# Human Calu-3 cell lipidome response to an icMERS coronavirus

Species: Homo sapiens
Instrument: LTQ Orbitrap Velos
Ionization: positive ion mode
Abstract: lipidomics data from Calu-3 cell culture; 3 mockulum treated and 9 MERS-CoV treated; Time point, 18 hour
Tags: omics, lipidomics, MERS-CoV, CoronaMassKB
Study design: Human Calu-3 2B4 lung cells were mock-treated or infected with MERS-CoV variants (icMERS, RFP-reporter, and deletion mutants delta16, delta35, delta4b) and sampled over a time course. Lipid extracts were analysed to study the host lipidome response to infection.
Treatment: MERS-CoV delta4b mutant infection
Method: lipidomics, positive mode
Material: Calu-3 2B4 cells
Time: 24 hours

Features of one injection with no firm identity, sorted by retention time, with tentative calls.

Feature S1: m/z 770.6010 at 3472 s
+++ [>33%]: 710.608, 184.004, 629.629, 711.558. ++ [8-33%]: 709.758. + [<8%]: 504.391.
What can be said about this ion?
Best ion formula, uncertain: C44H85NO7P+. This scan alone may not settle the call.

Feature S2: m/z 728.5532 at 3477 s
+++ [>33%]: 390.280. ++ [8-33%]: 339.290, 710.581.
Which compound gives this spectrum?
Composition C41H79NO7P+; not identified further. This scan alone may not settle the call.

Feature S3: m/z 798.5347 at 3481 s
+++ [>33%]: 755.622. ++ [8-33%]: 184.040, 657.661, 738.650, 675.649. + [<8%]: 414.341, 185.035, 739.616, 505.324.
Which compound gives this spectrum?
Composition C45H78NNaO7P+; not identified further. This scan alone may not settle the call. Some main peaks are unassigned, so the spectrum may be mixed.

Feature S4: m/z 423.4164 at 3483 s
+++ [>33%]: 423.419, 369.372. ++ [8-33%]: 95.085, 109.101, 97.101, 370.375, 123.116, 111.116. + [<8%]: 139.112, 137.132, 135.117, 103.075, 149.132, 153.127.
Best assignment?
Candidate ion formulas, none certain: C28H55O2+ (94% of fragment height). The first would be C28H54O2 as [M+H]+. Assuming C28H55O2+: fragment formulas: 369.372 C24H49O2+, 153.127 C10H17O+, 149.132 C11H17+, 139.112 C9H15O+, 137.132 C10H17+, 135.117 C10H15+, 123.116 C9H15+, 111.116 C8H15+, 109.101 C8H13+, 103.075 C5H11O2+, 97.101 C7H13+, 95.085 C7H11+. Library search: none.

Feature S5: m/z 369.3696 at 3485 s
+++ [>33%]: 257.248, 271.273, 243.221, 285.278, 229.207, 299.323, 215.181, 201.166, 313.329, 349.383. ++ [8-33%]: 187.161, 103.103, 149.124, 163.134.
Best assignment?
Best ion formula, uncertain: C24H49O2+. This scan alone may not settle the call. Some main peaks are unassigned, so the spectrum may be mixed.

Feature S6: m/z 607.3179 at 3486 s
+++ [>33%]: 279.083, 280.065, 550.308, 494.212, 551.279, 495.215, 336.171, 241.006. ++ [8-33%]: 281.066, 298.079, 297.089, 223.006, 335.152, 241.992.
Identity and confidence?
Best ion formula, uncertain: C33H51O6P2+. What was isolated is the M+2 isotope of that ion.

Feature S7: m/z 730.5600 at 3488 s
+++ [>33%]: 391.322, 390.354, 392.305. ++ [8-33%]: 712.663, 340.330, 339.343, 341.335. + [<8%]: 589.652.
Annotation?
Best ion formula, uncertain: C41H79NO7P+. What was isolated is the M+2 isotope of that ion.

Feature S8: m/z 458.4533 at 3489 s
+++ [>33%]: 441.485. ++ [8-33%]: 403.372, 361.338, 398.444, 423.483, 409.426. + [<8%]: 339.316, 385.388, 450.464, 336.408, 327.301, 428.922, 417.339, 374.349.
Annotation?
Best ion formula, uncertain: C28H60NO3+. This scan alone may not settle the call. Some main peaks are unassigned, so the spectrum may be mixed.

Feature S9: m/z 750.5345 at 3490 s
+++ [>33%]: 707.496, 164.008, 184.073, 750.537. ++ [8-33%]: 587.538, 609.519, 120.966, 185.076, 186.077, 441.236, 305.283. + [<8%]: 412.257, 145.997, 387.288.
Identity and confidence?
Best ion formula, uncertain: C41H78NNaO7P+. This scan alone may not settle the call.
Annotated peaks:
  145.997: C2H6NNaO3P+
  164.008: C2H8NNaO4P+
  305.283: C21H37O+
  412.257: C20H40NNaO4P+
  441.236: C21H39NaO6P+
  609.519: C39H70NaO3+
  707.496: C39H73NaO7P+ (C2H5N lost)
  750.537: C41H78NNaO7P+ (precursor)

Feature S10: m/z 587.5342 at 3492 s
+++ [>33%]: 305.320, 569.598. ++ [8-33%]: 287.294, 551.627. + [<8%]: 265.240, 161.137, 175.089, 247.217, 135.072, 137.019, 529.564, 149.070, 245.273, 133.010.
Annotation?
Best ion formula, uncertain: C39H71O3+. This scan alone may not settle the call.
Annotated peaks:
  287.294: C18H39O2+
  305.320: C22H41+

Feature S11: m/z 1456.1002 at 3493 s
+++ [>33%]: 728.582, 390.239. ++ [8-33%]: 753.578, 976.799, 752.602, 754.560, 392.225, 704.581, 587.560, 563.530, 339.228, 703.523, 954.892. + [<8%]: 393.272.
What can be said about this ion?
Best ion formula, uncertain: C82H157N2O14P2+. This ion alone may not settle the call. Some main peaks are unassigned, so the spectrum may be mixed.

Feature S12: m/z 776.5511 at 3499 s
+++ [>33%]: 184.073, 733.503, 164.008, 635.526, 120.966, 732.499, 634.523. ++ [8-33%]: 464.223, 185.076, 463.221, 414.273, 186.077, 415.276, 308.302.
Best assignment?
Best ion formula, uncertain: C45H79NO7P+. This scan alone may not settle the call.
Annotated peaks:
  184.073: C5H15NO4P+
  635.526: C42H69NO3+•
  733.503: C42H72NO7P+•

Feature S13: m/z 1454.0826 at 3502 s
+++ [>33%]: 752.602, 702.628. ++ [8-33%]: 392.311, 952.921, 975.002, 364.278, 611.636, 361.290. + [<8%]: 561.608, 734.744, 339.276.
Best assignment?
Best ion formula, uncertain: C80H156N2NaO14P2+. This ion alone may not settle the call. Some main peaks are unassigned, so the spectrum may be mixed.

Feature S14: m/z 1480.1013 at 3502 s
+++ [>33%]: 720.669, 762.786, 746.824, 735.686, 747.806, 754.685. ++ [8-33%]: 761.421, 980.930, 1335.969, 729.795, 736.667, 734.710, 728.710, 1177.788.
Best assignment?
Best ion formula, uncertain: C84H157N2O14P2+. This ion alone may not settle the call. Some main peaks are unassigned, so the spectrum may be mixed.

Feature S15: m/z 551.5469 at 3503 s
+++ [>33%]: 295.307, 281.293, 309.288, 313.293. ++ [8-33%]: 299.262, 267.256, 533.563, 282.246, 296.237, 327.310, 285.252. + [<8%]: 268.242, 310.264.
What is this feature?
Composition C35H71N2O2+; not identified further. This scan alone may not settle the call.
